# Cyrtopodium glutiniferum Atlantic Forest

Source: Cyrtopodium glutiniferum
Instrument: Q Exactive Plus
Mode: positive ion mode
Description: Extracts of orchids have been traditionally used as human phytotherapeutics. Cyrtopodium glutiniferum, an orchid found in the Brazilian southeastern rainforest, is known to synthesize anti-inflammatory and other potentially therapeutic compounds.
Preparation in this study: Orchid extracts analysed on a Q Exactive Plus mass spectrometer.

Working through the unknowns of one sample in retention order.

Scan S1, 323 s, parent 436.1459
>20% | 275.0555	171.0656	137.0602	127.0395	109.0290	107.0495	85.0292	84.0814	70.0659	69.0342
Small ions: 127.0395 C6H7O3+, 109.0290 C6H5O2+, 107.0495 C7H7O+, 85.0292 C4H5O2+, 84.0814 C5H10N+, 70.0659 C4H8N+, 69.0342 C4H5O+. Often a marker: 84.0814 (lysine or pipecolate immonium), 70.0659 (proline immonium); isomers are possible. No formula scored well. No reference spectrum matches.

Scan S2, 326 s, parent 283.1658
>20% | 283.1691 [C14H23N2O4+ precursor]	266.1394 [C14H20NO4+ (NH3 lost)]	265.1550 [C14H21N2O3+ (H2O lost)]	237.1604 [C13H21N2O2+ (CH2O2 lost)]	133.0863	123.0445 [C7H7O2+]	120.0812 [C8H10N+]	114.9618	105.0705 [C8H9+]	89.0604
C14H23N2O4+; most likely C14H22N2O4 as [M+H]+. No structure assigned.

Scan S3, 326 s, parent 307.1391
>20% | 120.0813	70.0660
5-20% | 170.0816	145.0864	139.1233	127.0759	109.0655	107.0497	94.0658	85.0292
Losses from the precursor: C6H10O5 to 145.0864. Small ions: 170.0816 C8H12NO3+, 145.0864 C7H13O3+, 139.1233 C8H15N2+, 127.0759 C7H11O2+, 120.0813 C8H10N+, 109.0655 C7H9O+, 107.0497 C7H7O+, 94.0658 C6H8N+, 85.0292 C4H5O2+, 70.0660 C4H8N+. Often a marker: 120.0813 (phenylalanine immonium), 70.0660 (proline immonium); isomers are possible. No formula scored well. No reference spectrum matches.

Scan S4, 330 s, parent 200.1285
>20% | 200.1263	182.0906	154.0863 [C8H12NO2+ (C2H6O lost)]	95.0862 [C7H11+]	93.0706 [C7H9+]	91.0550 [C7H7+]	86.0972	71.0499 [C4H7O+]
5-20% | 137.0964 [C9H13O+ (CH5NO2 lost)]	122.0688
Ion formula C10H18NO3+; adduct and structure open.

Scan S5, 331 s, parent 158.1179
>20% | 158.1179 [C8H16NO2+ precursor]	131.0497	116.1075 [C6H14NO+ (C2H2O lost)]	112.1127 [C7H14N+ (CH2O2 lost)]	103.0549	98.0971 [C6H12N+ (C2H4O2 lost)]	95.0862 [C7H11+ (CH5NO2 lost)]	85.0291 [C4H5O2+ (C4H11N lost)]	81.0706 [C6H9+ (C2H7NO2 lost)]	71.0500 [C4H7O+ (C4H9NO lost)]
C8H16NO2+; most likely C8H15NO2 as [M+H]+. No structure assigned.

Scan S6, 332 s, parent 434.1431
>20% | 434.1437 [C16H29KNO10+ precursor]	173.0924	127.0391 [C6H7O3+]	107.0496 [C7H7O+]	86.0970 [C5H12N+]	85.0290 [C4H5O2+]	72.0815 [C4H10N+]	70.0659 [C4H8N+]
5-20% | 137.0599 [C8H9O2+]	109.0292 [C6H5O2+]
C16H29KNO10+; most likely C16H29NO10 as [M+K]+. No structure assigned. Another ion of the same compound would help confirm this.

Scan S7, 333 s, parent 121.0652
>20% | 121.0654 [C8H9O+ precursor]	105.0705	103.0548 [C8H7+ (H2O lost)]	94.0658	93.0706 [C7H9+ (CO lost)]	91.0549 [C7H7+ (CH2O lost)]	80.0502	79.0550 [C6H7+ (C2H2O lost)]
5-20% | 119.0862	94.0421 [C6H6O+•]
Ion formula C8H9O+; adduct and structure open.

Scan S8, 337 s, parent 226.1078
>20% | 226.1079 [C11H16NO4+ precursor]	209.1079	208.0973 [C11H14NO3+ (H2O lost)]	180.1024 [C10H14NO2+ (CH2O2 lost)]	162.1113	135.1004	134.0968 [C9H12N+ (C2H4O4 lost)]	100.1127	85.0655 [C5H9O+]	70.0659 [C4H8N+]
Ion formula C11H16NO4+; adduct and structure open.

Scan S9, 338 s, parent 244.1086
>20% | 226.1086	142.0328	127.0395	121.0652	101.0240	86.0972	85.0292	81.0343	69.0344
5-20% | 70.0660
Small ions: 121.0652 C8H9O+, 86.0972 C5H12N+, 85.0292 C4H5O2+, 81.0343 C5H5O+, 70.0660 C4H8N+. Often a marker: 86.0972 (leucine or isoleucine immonium), 70.0660 (proline immonium); isomers are possible. No formula scored well. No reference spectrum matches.

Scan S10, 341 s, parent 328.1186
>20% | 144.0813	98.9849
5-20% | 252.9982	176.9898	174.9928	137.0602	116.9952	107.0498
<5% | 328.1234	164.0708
Small ions: 144.0813 C10H10N+, 107.0498 C7H7O+. No formula scored well. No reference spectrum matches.

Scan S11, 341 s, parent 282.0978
>20% | 133.0864	123.0446 [C7H7O2+]	114.9620	89.0604 [C4H9O2+]
5-20% | 266.1031	178.0865 [C10H12NO2+]	177.1131	171.0249	136.0759 [C8H10NO+]	70.0660 [C4H8N+]
Ion formula probably C13H16NO6+.

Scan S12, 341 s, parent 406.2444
>20% | 137.0602 [C8H9O2+]	86.0972	70.0660
5-20% | 227.0857	128.0709	127.0393 [C6H7O3+]	121.1015 [C9H13+]	109.0289 [C6H5O2+]	107.0496 [C7H7O+]	85.0291 [C4H5O2+]
Ion formula probably C19H36NO8+.

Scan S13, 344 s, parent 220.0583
>20% | 220.0611 [C11H10NO4+ precursor]	180.0661	152.0710	134.0606 [C8H8NO+ (C3H2O3 lost)]	108.0450 [C6H6NO+]
5-20% | 203.0842	202.0845	175.0743	107.0500 [C7H7O+]	106.0659 [C7H8N+]
C11H10NO4+; most likely C11H9NO4 as [M+H]+. No structure assigned.

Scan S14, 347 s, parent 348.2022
>20% | 348.2023 [C16H30NO7+ precursor]	187.0608 [C8H11O5+]	130.0869 [C6H12NO2+]	127.0396 [C6H7O3+]	109.0291 [C6H5O2+]	97.0292 [C5H5O2+]	85.0292 [C4H5O2+]	81.0343 [C5H5O+]	70.0660 [C4H8N+]	69.0344 [C4H5O+]
Ion formula probably C16H30NO7+.

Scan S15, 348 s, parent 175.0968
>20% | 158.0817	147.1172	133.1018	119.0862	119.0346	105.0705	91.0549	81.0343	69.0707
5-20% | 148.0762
C8H15O4+; most likely C8H14O4 as [M+H]+. No structure assigned.

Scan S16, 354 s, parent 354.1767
>20% | 231.0758	127.0393 [C6H7O3+]	122.0606	107.0498 [C7H7O+]	103.0760 [C5H11O2+]	97.0294 [C5H5O2+]	87.0447 [C4H7O2+]	85.0291 [C4H5O2+]	70.0661	59.0501 [C3H7O+]
Ion formula probably C14H28NO9+. This spectrum alone may not be enough to confirm it.

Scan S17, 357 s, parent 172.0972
>20% | 154.0962	126.0919 [C7H12NO+ (CH2O2 lost)]	126.0555 [C6H8NO2+ (C2H6O lost)]	108.0894	95.0863 [C7H11+ (CH3NO3 lost)]	95.0612	86.0973 [C5H12N+ (C3H2O3 lost)]	84.0816 [C5H10N+ (C3H4O3 lost)]	70.0660 [C4H8N+]	67.0552 [C5H7+]
C8H14NO3+; most likely C8H13NO3 as [M+H]+. No structure assigned.

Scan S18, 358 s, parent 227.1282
>20% | 210.1127	209.1662	167.0708 [C9H11O3+ (C3H8O lost)]	113.0603 [C6H9O2+]	105.0705 [C8H9+]	100.1128	71.0500 [C4H7O+]
5-20% | 192.1019	153.0551 [C8H9O3+ (C4H10O lost)]	85.0655 [C5H9O+]
C12H19O4+; most likely C12H18O4 as [M+H]+. No structure assigned.

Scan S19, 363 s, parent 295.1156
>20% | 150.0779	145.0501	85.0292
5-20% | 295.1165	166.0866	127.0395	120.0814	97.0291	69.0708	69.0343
Tentative formulas, best first: C11H15N6O4+ (score 0.53, explains 82%). If right, neutral C11H14N6O4, [M+H]+. If C11H15N6O4+: assigned ions: 150.0779 C6H8N5+, 145.0501 C6H9O4+, 127.0395 C6H7O3+, 120.0814 C8H10N+, 97.0291 C5H5O2+, 85.0292 C4H5O2+, 69.0708 C5H9+, 69.0343 C4H5O+. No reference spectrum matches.

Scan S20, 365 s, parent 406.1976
>20% | 137.0601 [C8H9O2+]	107.0498 [C7H7O+]	70.0660 [C4H8N+]
5-20% | 406.2000 [C20H28N3O6+ precursor]	300.1562 [C13H22N3O5+]	213.1241 [C10H17N2O3+]	185.0928 [C8H13N2O3+]	157.0976 [C7H13N2O2+]	138.0635	116.0713 [C5H10NO2+]
Ion formula probably C20H28N3O6+.

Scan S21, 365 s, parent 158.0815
>20% | 158.0816 [C7H12NO3+ precursor]	131.0860	117.0704	113.0966	112.0763 [C6H10NO+ (CH2O2 lost)]	95.0863	87.0448 [C4H7O2+ (C3H5NO lost)]	83.0500 [C5H7O+ (C2H5NO2 lost)]	72.0452 [C3H6NO+ (C4H6O2 lost)]	71.0500 [C4H7O+ (C3H5NO2 lost)]
C7H12NO3+; most likely C7H11NO3 as [M+H]+. No structure assigned.
Possible structures for C7H11NO3 [M+H]+ (probability): 16% Paramethadione, CCC1(C)OC(=O)N(C)C1=O | 84% none of these

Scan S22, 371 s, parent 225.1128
>20% | 193.0502	183.0658 [C9H11O4+ (C3H6 lost)]	180.0423	165.0915 [C10H13O2+ (C2H4O2 lost)]	165.0552 [C9H9O3+ (C3H8O lost)]	163.0394 [C9H7O3+ (C3H10O lost)]	137.0602 [C8H9O2+ (C4H8O2 lost)]	123.0447 [C7H7O2+]	107.0498 [C7H7O+]	95.0499 [C6H7O+]
Ion formula C12H17O4+; adduct and structure open.

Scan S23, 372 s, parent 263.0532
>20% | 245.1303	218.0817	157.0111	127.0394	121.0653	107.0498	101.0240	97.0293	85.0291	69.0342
Small ions: 127.0394 C6H7O3+, 121.0653 C8H9O+, 107.0498 C7H7O+, 101.0240 C4H5O3+, 97.0293 C5H5O2+, 85.0291 C4H5O2+, 69.0342 C4H5O+. No formula scored well. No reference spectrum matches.

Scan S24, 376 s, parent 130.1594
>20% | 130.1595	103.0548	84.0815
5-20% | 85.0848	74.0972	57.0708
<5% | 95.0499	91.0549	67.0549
Ion formula probably C8H20N+. Some main peaks are unassigned, so the spectrum may be mixed.

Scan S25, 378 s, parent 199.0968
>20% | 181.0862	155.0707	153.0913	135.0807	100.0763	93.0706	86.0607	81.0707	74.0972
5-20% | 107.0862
C10H15O4+; most likely C10H14O4 as [M+H]+. No structure assigned.

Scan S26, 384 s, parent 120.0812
>20% | 120.0814 [C8H10N+ precursor]	105.0706	103.0549 [C8H7+ (NH3 lost)]	93.0706 [C7H9+ (HCN lost)]
5-20% | 91.0550 [C7H7+ (CH3N lost)]	79.0550 [C6H7+ (C2H3N lost)]
<5% | 106.0783	104.0581	95.0499	53.0394 [C4H5+ (C4H5N lost)]
Ion formula C8H10N+; adduct and structure open.

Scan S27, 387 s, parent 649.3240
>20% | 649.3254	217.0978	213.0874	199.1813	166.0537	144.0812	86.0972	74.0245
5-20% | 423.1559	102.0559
Small ions: 144.0812 C10H10N+, 102.0559 C4H8NO2+, 86.0972 C5H12N+, 74.0245 C2H4NO2+. Often a marker: 86.0972 (leucine or isoleucine immonium); isomers are possible. No formula scored well. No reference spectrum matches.

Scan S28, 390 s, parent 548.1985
>20% | 548.1983 [C23H34NO14+ precursor]	530.1885 [C23H32NO13+ (H2O lost)]	512.1785 [C23H30NO12+ (2 H2O lost)]	494.1671 [C23H28NO11+ (3 H2O lost)]	205.0479	126.0553 [C6H8NO2+]	108.0450 [C6H6NO+]	91.0549 [C7H7+]	85.0292 [C4H5O2+]
5-20% | 97.0293 [C5H5O2+]
Ion formula probably C23H34NO14+.

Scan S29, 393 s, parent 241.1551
>20% | 224.0924	214.1443 [C11H20NO3+ (HCN lost)]	196.1337 [C11H18NO2+ (CH3NO lost)]	138.0917 [C8H12NO+]	122.0970 [C8H12N+]	120.0813 [C8H10N+]	112.0764 [C6H10NO+]	93.0374	81.0342 [C5H5O+]	70.0660 [C4H8N+]
Ion formula probably C12H21N2O3+. Another ion of the same compound would help confirm this.

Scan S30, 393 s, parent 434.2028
>20% | 255.1233 [C13H19O5+]	237.1128 [C13H17O4+]	181.0863 [C10H13O3+]	166.0630 [C9H10O3+•]	163.0757 [C10H11O2+]	137.0601 [C8H9O2+]	131.0496 [C9H7O+]
5-20% | 256.1270	103.0550 [C8H7+]	85.0292 [C4H5O2+]
Tentatively COc1cc(C=CCO)ccc1OC(CO)COC1OC(CO)C(O)C(O)C1O or a related isomer (C19H28O10, [M+NH4]+).
Possible structures for C19H28O10 [M+NH4]+ (probability): 28% COc1cc(C=CCO)ccc1OC(CO)COC1OC(CO)C(O)C(O)C1O | 13% COc1cc(C=CCOC(CO)COC2OC(CO)C(O)C(O)C2O)ccc1O | 59% none of these
